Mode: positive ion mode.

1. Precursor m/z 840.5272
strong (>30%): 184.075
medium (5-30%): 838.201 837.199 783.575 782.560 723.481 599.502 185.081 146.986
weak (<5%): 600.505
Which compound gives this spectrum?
Best ion formula, uncertain: C47H80KNO7P+. This ion alone may not settle the call. (p = 0.61). Eluted at 547 s.
Peak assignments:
  184.075 C12H10NO+

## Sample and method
Source given for the study: animalia
MS platform: maXis
Preparation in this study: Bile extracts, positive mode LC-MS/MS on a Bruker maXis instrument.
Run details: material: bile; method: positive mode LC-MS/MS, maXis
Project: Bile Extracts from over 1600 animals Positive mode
Keywords: Bile Acids, Animals, Bile Salts
Accession: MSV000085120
